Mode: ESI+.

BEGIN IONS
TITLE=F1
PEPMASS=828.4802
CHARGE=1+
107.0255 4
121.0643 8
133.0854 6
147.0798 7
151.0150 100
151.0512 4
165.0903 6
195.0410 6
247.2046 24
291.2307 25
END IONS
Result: Fragments with one fitting formula: 133.0854 C6H13O3+, 121.0643 C8H9O+. No confident formula. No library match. Retention 15.9 min.

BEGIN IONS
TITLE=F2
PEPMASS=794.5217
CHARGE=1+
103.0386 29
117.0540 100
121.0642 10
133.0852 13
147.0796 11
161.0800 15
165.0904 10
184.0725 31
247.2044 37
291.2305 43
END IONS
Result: Fragments with one fitting formula: 133.0852 C6H13O3+, 121.0642 C8H9O+, 117.0540 C5H9O3+, 103.0386 C4H7O3+. No confident formula. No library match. Retention 16.0 min.

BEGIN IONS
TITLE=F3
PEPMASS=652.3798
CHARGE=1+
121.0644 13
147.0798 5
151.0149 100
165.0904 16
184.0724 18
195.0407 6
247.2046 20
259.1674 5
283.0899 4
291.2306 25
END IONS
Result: Fragments with one fitting formula: 121.0644 C8H9O+. Candidate ion formulas, none certain: C31H59NO11P+, score 0.49. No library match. Retention 16.8 min.

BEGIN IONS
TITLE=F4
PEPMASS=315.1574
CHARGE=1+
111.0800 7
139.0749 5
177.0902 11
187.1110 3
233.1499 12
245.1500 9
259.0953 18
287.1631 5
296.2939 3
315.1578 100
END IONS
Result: Ion formula probably C19H23O4+. This scan alone may not settle the call. (p = 0.83). Retention 17.6 min.
Peak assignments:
- m/z 111.0800 C7H11O+
- m/z 139.0749 C8H11O2+
- m/z 177.0902 C11H13O2+
- m/z 187.1110 C13H15O+
- m/z 259.0953 C15H15O4+ loss of C4H8
- m/z 287.1631 C18H23O3+ loss of CO
- m/z 315.1578 C19H23O4+ precursor

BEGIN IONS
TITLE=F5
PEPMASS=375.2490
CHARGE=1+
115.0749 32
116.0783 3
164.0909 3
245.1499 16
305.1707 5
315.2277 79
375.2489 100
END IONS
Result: Ion formula probably C21H36NaO4+. Another ion of the same compound would help confirm this. (p = 0.69). Retention 16.9 min.
Peak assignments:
- m/z 115.0749 C6H11O2+
- m/z 245.1499 C14H22NaO2+
- m/z 305.1707 C16H26NaO4+ loss of C5H10
- m/z 315.2277 C19H32NaO2+ loss of C2H4O2
- m/z 375.2489 C21H36NaO4+ precursor

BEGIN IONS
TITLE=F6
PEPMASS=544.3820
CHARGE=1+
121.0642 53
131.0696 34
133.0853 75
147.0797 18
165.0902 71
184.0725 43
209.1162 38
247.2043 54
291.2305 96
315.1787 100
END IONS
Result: Candidate ion formulas, none certain: C29H54NO8+, score 0.80. Under C29H54NO8+: main product ions: 315.1787 C16H27O6+, 291.2305 C19H31O2+, 247.2043 C17H27O+, 209.1162 C12H17O3+, 165.0902 C10H13O2+, 147.0797 C10H11O+, 131.0696 C6H11O3+, 121.0642 C8H9O+. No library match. Retention 16.8 min.

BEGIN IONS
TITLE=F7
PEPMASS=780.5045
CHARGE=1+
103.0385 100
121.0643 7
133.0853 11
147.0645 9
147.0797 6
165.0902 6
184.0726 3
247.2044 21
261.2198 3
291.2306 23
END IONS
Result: Fragments with one fitting formula: 133.0853 C6H13O3+, 121.0643 C8H9O+, 103.0385 C4H7O3+. No confident formula. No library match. Retention 15.0 min.

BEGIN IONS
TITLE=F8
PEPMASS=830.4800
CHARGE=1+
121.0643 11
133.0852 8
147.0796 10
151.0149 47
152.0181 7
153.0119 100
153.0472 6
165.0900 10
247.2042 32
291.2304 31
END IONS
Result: Fragments with one fitting formula: 133.0852 C6H13O3+, 121.0643 C8H9O+. No confident formula. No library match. Retention 16.0 min.

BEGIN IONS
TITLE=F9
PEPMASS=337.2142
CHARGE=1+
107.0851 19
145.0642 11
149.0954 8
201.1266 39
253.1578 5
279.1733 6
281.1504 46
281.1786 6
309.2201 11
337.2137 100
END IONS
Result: Losses from the precursor: CO to 309.2201. Fragments with one fitting formula: 149.0954 C10H13O+, 107.0851 C8H11+. No confident formula. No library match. Retention 17.8 min.

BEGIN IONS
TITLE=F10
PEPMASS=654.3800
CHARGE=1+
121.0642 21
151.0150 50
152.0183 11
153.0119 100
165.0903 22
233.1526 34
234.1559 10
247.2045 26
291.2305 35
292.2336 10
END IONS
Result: Fragments with one fitting formula: 121.0642 C8H9O+. No confident formula. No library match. Retention 17.0 min.

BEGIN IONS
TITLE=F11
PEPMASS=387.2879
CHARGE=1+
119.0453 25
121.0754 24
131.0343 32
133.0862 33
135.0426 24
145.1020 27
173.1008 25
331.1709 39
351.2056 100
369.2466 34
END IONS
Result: Ion formula C25H39O3+; adduct and structure open. This scan alone may not settle the call. Much of the strong signal is not assigned to this ion. Retention 16.3 min.

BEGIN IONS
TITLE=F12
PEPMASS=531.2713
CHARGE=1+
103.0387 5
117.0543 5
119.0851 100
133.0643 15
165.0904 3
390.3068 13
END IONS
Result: Candidate ion formulas, none certain: C25H43N2O8S+, score 0.67. Under C25H43N2O8S+: fragments: 133.0643 C9H9O+, 119.0851 C9H11+, 117.0543 C5H9O3+, 103.0387 C4H7O3+. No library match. Retention 18.1 min.

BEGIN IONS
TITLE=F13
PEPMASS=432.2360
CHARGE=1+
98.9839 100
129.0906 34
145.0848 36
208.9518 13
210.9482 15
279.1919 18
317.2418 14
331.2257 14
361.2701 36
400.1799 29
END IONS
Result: Ion formula probably C24H34NO6+. This scan alone may not settle the call. Retention 18.0 min.

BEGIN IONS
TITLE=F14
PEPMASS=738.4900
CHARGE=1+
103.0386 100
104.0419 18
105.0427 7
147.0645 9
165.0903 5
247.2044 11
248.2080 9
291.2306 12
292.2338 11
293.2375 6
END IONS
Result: Fragments with one fitting formula: 103.0386 C4H7O3+. No confident formula. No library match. Retention 15.6 min.

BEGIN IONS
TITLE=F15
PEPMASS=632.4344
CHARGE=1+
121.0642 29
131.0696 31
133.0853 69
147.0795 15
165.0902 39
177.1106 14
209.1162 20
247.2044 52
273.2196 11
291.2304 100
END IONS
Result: Ion C33H62NO10+, likely [M+NH4]+ of C33H58O10; structure open. (p = 0.86). Retention 16.1 min.
Possible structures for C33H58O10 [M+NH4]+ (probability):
- CCCCCCCCCc1ccc(OCCOCCOCCOCCOCCOCCOCCOCCC(=O)OC)cc1 (0.48)
- CCCCCCCCCc1ccc(OCCOCCOCCOCCOCCOCCOCCOCCOCC=O)cc1 (0.07)
- CCCCCCCCCc1ccc(OCCOCCOCCOCCOCCOCCOCCOCCOC(C)=O)cc1 (0.04)
- other (0.41)
Peak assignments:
- m/z 121.0642 C8H9O+
- m/z 131.0696 C6H11O3+
- m/z 133.0853 C6H13O3+
- m/z 147.0795 C10H11O+
- m/z 165.0902 C10H13O2+
- m/z 177.1106 C8H17O4+
- m/z 209.1162 C12H17O3+
- m/z 247.2044 C17H27O+
- m/z 273.2196 C19H29O+
- m/z 291.2304 C19H31O2+

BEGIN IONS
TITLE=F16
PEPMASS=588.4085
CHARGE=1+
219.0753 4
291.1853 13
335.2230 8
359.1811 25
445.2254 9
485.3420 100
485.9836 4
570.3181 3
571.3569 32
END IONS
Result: Ion formula probably C31H58NO9+. This scan alone may not settle the call. Much of the strong signal is not assigned to this ion. Retention 16.4 min.

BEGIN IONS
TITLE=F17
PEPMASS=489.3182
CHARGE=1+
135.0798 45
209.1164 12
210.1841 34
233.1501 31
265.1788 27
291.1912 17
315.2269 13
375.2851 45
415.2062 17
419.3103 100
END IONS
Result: Fragments with one fitting formula: 135.0798 C9H11O+. No confident formula. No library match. Retention 16.0 min.

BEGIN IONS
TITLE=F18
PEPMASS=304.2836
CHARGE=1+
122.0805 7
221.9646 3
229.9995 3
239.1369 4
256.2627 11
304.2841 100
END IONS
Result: Ion formula probably C17H38NO3+. (p = 0.62). Retention 15.0 min.
Peak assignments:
- m/z 122.0805 C4H12NO3+
- m/z 256.2627 C16H34NO+ loss of CH4O2
- m/z 304.2841 C17H38NO3+ precursor

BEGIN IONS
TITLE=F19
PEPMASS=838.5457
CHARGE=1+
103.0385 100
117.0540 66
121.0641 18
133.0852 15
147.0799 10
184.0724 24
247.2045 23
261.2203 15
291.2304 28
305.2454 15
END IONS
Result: Tentatively CCCCCCCCCc1ccc(OCCOCCOCCOCCOCCOCCOCCOCCOCCOCCOCCOCCOCC(=O)OC)cc1 or a related isomer (C42H76O15, [M+NH4]+). (p = 0.52). Retention 15.9 min.
Possible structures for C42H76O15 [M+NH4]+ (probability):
- CCCCCCCCCc1ccc(OCCOCCOCCOCCOCCOCCOCCOCCOCCOCCOCCOCCOCC(=O)OC)cc1 (0.38)
- CCCCCCCCCc1ccc(OCCOCCOCCOCCOCCOCCOCCOCCOCCOCCOCCOCCOCCC(=O)O)cc1 (0.18)
- other (0.44)
Peak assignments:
- m/z 103.0385 C4H7O3+
- m/z 117.0540 C5H9O3+
- m/z 121.0641 C8H9O+
- m/z 133.0852 C6H13O3+
- m/z 147.0799 C10H11O+
- m/z 184.0724 C9H12O4+•
- m/z 247.2045 C17H27O+
- m/z 261.2203 C18H29O+
- m/z 291.2304 C19H31O2+
- m/z 305.2454 C20H33O2+

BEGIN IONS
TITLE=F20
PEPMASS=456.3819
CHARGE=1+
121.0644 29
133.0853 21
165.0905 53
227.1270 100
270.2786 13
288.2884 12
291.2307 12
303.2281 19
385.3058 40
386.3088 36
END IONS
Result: Fragments with one fitting formula: 133.0853 C6H13O3+, 121.0644 C8H9O+. No confident formula. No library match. Retention 17.6 min.

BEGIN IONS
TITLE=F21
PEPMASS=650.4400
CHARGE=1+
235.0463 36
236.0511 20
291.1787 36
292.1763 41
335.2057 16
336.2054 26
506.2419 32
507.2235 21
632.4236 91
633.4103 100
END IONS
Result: Ion formula probably C40H60NO6+. This scan alone may not settle the call. Retention 16.1 min.

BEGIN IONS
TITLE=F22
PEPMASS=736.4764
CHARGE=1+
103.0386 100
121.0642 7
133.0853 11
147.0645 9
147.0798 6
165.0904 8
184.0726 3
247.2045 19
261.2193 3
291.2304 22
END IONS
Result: Fragments with one fitting formula: 133.0853 C6H13O3+, 121.0642 C8H9O+, 103.0386 C4H7O3+. Candidate ion formulas, none certain: C44H66NO8+, score 0.16. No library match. Retention 15.3 min.

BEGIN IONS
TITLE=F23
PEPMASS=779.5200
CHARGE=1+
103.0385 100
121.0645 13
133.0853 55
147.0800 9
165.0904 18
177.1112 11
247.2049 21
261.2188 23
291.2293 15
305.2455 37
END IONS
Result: Fragments with one fitting formula: 133.0853 C6H13O3+, 121.0645 C8H9O+, 103.0385 C4H7O3+. No confident formula. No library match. Retention 15.2 min.

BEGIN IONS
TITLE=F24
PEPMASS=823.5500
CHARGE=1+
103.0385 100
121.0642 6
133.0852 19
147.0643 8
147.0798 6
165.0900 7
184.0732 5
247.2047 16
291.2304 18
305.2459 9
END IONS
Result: Fragments with one fitting formula: 133.0852 C6H13O3+, 121.0642 C8H9O+, 103.0385 C4H7O3+. No confident formula. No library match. Retention 15.0 min.

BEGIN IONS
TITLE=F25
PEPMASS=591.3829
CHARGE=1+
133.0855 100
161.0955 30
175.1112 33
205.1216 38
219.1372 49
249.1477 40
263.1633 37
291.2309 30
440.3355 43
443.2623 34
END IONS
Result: Fragments with one fitting formula: 133.0855 C6H13O3+. Candidate ion formulas, none certain: C29H55N2O10+, score 0.23. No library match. Retention 17.5 min.

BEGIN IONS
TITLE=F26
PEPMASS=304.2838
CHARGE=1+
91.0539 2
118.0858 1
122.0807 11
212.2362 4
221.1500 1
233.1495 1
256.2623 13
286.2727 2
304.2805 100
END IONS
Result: Losses from the precursor: H2O to 286.2727. Candidate ion formulas, none certain: C17H38NO3+, score 0.89. If right, neutral C17H37NO3, [M+H]+. Under C17H38NO3+: main product ions: 286.2727 C17H36NO2+, 256.2623 C16H34NO+, 212.2362 C14H30N+, 122.0807 C4H12NO3+, 118.0858 C5H12NO2+, 91.0539 C7H7+. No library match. Retention 16.1 min.

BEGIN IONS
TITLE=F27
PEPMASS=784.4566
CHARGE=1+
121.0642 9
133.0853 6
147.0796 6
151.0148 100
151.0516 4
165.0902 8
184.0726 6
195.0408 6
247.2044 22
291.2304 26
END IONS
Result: Fragments with one fitting formula: 133.0853 C6H13O3+, 121.0642 C8H9O+. No confident formula. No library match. Retention 16.2 min.

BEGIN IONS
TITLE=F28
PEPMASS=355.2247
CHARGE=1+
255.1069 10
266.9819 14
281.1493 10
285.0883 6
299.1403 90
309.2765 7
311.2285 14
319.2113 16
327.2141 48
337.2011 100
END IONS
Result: Ion formula probably C23H31O3+. This scan alone may not settle the call. Much of the strong signal is not assigned to this ion. Retention 17.9 min.

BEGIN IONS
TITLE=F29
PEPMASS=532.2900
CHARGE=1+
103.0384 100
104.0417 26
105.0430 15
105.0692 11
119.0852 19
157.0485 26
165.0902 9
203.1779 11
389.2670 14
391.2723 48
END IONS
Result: Losses from the precursor: C2H8NO4P to 391.2723. Fragments with one fitting formula: 119.0852 C9H11+, 105.0692 C8H9+, 103.0384 C4H7O3+. No confident formula. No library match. Retention 16.2 min.

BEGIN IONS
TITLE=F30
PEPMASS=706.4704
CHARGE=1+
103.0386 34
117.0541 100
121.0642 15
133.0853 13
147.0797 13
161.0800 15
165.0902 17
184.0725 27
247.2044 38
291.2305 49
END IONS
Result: [M+NH4]+ of C36H64O12; best candidate, uncertain: CCCCCCCCCc1ccc(OCCOCCOCCOCCOCCOCCOCCOCCOCCOCC(=O)OC)cc1. Likely class: Phenol ethers. (p = 0.56). Retention 16.6 min.
Possible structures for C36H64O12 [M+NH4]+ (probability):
- CCCCCCCCCc1ccc(OCCOCCOCCOCCOCCOCCOCCOCCOCCOCC(=O)OC)cc1 (0.56)
- CCCCCCCCCc1ccc(OCCOCCOCCOCCOCCOCCOCCOCCOCCOCCC(=O)O)cc1 (0.11)
- other (0.33)
Peak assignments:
- m/z 103.0386 C4H7O3+
- m/z 117.0541 C5H9O3+
- m/z 121.0642 C8H9O+
- m/z 133.0853 C6H13O3+
- m/z 147.0797 C10H11O+
- m/z 161.0800 C7H13O4+
- m/z 165.0902 C10H13O2+
- m/z 184.0725 C9H12O4+•
- m/z 247.2044 C17H27O+
- m/z 291.2305 C19H31O2+

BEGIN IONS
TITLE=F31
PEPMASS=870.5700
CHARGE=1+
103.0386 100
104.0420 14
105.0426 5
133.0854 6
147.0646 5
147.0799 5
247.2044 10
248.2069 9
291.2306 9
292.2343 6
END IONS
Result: Fragments with one fitting formula: 147.0646 C6H11O4+, 133.0854 C6H13O3+, 103.0386 C4H7O3+. No confident formula. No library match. Retention 15.0 min.

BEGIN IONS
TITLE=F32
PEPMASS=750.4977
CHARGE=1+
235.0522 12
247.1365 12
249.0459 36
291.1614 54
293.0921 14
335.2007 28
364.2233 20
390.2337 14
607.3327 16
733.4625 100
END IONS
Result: Ion formula C38H72NO13+; adduct and structure open. This scan alone may not settle the call. Retention 16.3 min.

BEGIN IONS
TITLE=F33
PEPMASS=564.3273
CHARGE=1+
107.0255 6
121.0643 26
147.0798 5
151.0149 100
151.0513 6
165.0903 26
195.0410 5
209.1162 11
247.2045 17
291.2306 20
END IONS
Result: Candidate ion formulas, none certain: C27H51NO9P+, score 0.78. If right, neutral C27H50NO9P, [M+H]+. Under C27H51NO9P+: assigned ions: 291.2306 C19H31O2+, 247.2045 C17H27O+, 209.1162 C12H17O3+, 195.0410 C6H12O5P+, 165.0903 C10H13O2+, 151.0513 C5H12O3P+, 151.0149 C4H8O4P+, 147.0798 C10H11O+, 121.0643 C8H9O+. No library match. Retention 17.7 min.

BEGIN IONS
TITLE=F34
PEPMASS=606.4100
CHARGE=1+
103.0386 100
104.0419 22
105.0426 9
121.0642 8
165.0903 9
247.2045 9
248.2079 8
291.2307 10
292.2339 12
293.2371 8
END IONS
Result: Fragments with one fitting formula: 121.0642 C8H9O+, 103.0386 C4H7O3+. No confident formula. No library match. Retention 16.4 min.

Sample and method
Source: Homo sapiens
Instrument: LTQ Orbitrap Velos
Preparation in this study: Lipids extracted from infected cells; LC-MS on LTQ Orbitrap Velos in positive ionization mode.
Sample metadata: material: cells; method: lipidomics, positive ionization, LTQ Orbitrap Velos; time: 60 h post-infection; treatment: icSARS-CoV delta ORF6 mutant infection; strain: 2B4; dose: MOI 5
Data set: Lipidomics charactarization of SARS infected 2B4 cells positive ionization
Keywords: proteomics
